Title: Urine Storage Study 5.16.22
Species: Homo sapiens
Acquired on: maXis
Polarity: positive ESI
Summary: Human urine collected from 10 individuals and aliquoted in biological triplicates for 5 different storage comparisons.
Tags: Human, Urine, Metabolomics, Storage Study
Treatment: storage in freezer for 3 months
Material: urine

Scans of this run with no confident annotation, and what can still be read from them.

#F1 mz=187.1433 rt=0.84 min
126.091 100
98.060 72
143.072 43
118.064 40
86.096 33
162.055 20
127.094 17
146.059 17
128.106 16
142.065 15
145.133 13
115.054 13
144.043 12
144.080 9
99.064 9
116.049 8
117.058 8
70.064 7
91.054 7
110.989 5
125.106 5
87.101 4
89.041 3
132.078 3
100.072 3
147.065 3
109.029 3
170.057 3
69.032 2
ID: Ion formula probably C9H19N2O2+. The call may need more than this one scan. Estimated probability 0.81.
Chance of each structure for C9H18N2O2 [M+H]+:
- N-(5-acetamidopentyl)acetamide, CC(=O)NCCCCCNC(C)=O 47%
- none of these 53%
Peak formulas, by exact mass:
- 70.064: C4H8N+
- 86.096: C5H12N+
- 91.054: C7H7+ loss of C2H12N2O2
- 98.060: C5H8NO+ loss of C4H11NO
- 125.106: C7H13N2+ loss of C2H6O2
- 126.091: C7H12NO+ loss of C2H7NO
- 128.106: C7H14NO+ loss of C2H5NO
- 145.133: C7H17N2O+ loss of C2H2O

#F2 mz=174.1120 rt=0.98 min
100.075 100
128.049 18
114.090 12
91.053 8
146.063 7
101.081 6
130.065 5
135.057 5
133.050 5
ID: Likely formula C8H15NO3 ([M+H]+, ion C8H16NO3+). Estimated probability 0.77.
Peak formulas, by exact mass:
- 91.053: C7H7+ loss of CH9NO3
- 100.075: C5H10NO+ loss of C3H6O2
- 114.090: C6H12NO+ loss of C2H4O2

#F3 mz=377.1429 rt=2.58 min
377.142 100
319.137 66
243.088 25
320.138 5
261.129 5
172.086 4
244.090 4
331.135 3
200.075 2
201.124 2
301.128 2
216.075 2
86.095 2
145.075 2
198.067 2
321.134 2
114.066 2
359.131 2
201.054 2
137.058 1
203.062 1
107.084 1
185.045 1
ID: Tentatively Riboflavin, Cc1cc2nc3c(=O)[nH]c(=O)nc-3n(CC(O)C(O)C(O)CO)c2cc1C or a related isomer (C17H20N4O6, [M+H]+). A better scan would help confirm this. Estimated probability 0.64.
Chance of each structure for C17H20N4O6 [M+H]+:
- Riboflavin, Cc1cc2nc3c(=O)[nH]c(=O)nc-3n(CC(O)C(O)C(O)CO)c2cc1C 47%
- Cc1cc2nc(-c3nnco3)c(=O)n(CC(O)C(O)C(O)CO)c2cc1C 3%
- Cc1cc2nc3[nH]c(=O)n(CC(O)C(O)C(O)CO)c(=O)c3nc2cc1C 3%
- Cc1cccc2c1nc1c(=O)n(C)c(=O)nc-1n2CC(O)C(O)C(O)CO 3%
- none of these 44%
Peak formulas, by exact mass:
- 172.086: C10H10N3+
- 319.137: C15H19N4O4+ loss of C2H2O2
- 377.142: precursor

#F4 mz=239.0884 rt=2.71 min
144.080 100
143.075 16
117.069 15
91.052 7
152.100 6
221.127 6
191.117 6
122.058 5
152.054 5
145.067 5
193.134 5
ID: Low-mass fragments fit 144.080 C10H10N+, 117.069 C9H9+. Formula: undetermined. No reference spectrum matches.

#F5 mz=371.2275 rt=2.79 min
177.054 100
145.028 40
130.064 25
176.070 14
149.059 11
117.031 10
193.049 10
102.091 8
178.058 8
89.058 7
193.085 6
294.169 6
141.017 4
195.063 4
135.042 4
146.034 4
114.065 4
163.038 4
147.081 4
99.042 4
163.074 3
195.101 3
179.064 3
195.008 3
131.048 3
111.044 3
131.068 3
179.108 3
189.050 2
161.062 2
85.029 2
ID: Tentatively Octaethylene glycol, OCCOCCOCCOCCOCCOCCOCCOCCO (C16H34O9, [M+H]+). This ion alone may not settle the call. Estimated probability 0.53.
Peak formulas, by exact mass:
- 141.017: C6H5O4+
- 145.028: C9H5O2+
- 149.059: C9H9O2+
- 177.054: C10H9O3+
- 193.085: C11H13O3+
- 195.063: C10H11O4+

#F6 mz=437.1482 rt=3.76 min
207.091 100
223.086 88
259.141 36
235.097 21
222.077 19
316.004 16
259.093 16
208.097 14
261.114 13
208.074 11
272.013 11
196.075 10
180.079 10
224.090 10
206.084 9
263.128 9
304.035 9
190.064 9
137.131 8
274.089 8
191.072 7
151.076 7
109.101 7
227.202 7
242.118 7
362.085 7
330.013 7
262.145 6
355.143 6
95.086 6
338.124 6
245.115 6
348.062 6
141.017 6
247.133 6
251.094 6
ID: Tentatively Losartan carboxylic acid, CCCCc1nc(Cl)c(C(=O)O)n1Cc1ccc(-c2ccccc2-c2nn[nH]n2)cc1 (C22H21ClN6O2, [M+H]+). Class: Azoles. Estimated probability 0.56.
Chance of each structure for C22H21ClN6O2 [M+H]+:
- Losartan carboxylic acid, CCCCc1nc(Cl)c(C(=O)O)n1Cc1ccc(-c2ccccc2-c2nn[nH]n2)cc1 56%
- none of these 44%
Peak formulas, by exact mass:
- 95.086: C7H11+
- 109.101: C8H13+
- 137.131: C10H17+
- 190.064: C14H8N+
- 196.075: C13H10NO+
- 207.091: C14H11N2+
- 208.074: C14H10NO+
- 251.094: C13H16ClN2O+
- 261.114: C15H18ClN2+
- 348.062: C18H11ClN5O+ loss of C4H11NO

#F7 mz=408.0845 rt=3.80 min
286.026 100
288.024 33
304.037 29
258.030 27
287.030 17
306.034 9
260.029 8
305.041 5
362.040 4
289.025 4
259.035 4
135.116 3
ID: Tentatively CCOC(=O)c1c(COCC(=O)O)nc(C)c(C(=O)O)c1-c1ccccc1Cl (C19H18ClNO7, [M+H]+). Class: Benzene and substituted derivatives. Estimated probability 0.50.
Chance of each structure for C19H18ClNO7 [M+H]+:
- CCOC(=O)c1c(COCC(=O)O)nc(C)c(C(=O)O)c1-c1ccccc1Cl 50%
- none of these 50%
Peak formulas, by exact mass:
- 258.030: C14H9ClNO2+
- 286.026: C15H9ClNO3+
- 288.024: C11H11ClNO6+
- 304.037: C15H11ClNO4+
- 362.040: C17H13ClNO6+ loss of C2H6O

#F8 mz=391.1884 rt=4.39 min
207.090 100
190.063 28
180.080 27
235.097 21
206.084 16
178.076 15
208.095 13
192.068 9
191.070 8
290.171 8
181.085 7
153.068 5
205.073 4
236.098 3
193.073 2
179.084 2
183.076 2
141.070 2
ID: Ion formula probably C21H23N6O2+. Estimated probability 0.79.
Peak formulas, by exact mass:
- 153.068: C12H9+
- 178.076: C14H10+•
- 180.080: C13H10N+
- 190.063: C14H8N+
- 207.090: C14H11N2+
- 235.097: C14H11N4+

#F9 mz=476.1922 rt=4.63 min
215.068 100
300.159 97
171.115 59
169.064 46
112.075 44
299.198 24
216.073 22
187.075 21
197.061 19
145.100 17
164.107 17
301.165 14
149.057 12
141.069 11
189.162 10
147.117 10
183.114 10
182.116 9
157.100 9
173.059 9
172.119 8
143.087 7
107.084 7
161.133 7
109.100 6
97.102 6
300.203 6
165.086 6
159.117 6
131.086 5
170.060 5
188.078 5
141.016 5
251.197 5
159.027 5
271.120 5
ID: Likely formula C24H29NO9 ([M+H]+, ion C24H30NO9+). A better scan would help confirm this. Estimated probability 0.73.
Peak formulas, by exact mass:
- 107.084: C8H11+
- 109.100: C8H13+
- 112.075: C6H10NO+
- 141.069: C11H9+
- 145.100: C11H13+
- 147.117: C11H15+
- 157.100: C12H13+
- 159.027: C6H7O5+
- 159.117: C12H15+
- 164.107: C10H14NO+
- 169.064: C12H9O+
- 171.115: C13H15+
- 173.059: C11H9O2+
- 182.116: C10H16NO2+
- 187.075: C12H11O2+
- 189.162: C14H21+
- 215.068: C13H11O3+
- 299.198: C20H27O2+
- 300.159: C18H22NO3+

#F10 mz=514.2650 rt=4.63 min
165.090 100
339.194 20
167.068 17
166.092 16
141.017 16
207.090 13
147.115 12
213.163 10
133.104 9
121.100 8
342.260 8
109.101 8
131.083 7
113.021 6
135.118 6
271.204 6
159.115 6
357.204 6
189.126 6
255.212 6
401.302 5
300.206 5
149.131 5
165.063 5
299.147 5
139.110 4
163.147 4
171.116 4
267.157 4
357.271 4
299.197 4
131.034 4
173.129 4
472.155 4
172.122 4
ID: Low-mass fragments fit 159.115 C12H15+, 149.131 C11H17+, 147.115 C11H15+, 121.100 C9H13+, 109.101 C8H13+. Formula: undetermined. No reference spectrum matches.

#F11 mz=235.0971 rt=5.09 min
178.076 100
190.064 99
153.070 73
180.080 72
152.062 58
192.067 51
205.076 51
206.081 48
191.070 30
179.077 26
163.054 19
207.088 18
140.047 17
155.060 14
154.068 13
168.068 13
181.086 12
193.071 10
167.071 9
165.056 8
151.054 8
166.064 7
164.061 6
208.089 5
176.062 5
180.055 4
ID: Likely formula C14H10N4 ([M+H]+, ion C14H11N4+).

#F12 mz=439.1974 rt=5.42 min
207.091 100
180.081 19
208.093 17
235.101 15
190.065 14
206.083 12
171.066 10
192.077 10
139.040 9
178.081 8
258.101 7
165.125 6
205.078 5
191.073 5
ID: Likely formula C24H22N8O ([M+H]+, ion C24H23N8O+). Estimated probability 0.71.
Chance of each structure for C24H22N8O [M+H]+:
- CCCCc1nc2nccnc2c(=O)n1Cc1ccc(-c2ccccc2-c2nn[nH]n2)cc1 39%
- none of these 61%
Peak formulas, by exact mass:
- 180.081: C13H10N+
- 190.065: C14H8N+
- 206.083: C14H10N2+•
- 207.091: C14H11N2+
- 258.101: C17H12N3+

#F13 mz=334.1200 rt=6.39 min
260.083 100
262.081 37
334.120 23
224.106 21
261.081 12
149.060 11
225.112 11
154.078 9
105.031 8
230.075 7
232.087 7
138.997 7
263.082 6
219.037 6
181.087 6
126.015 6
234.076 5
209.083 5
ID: Likely formula C18H20ClNO3 ([M+H]+, ion C18H21ClNO3+). Estimated probability 0.73.
Peak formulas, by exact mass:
- 149.060: C9H9O2+
- 224.106: C15H14NO+
- 225.112: C15H15NO+•
- 232.087: C14H15ClN+
- 260.083: C15H15ClNO+ loss of C3H6O2
- 334.120: precursor

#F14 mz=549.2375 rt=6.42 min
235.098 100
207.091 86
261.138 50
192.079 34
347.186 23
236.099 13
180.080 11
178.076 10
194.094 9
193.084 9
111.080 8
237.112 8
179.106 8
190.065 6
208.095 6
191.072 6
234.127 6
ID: Low-mass fragments fit 111.080 C7H11O+. Formula candidates: C34H33N2O5+ (score 0.11, explains 95%). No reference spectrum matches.
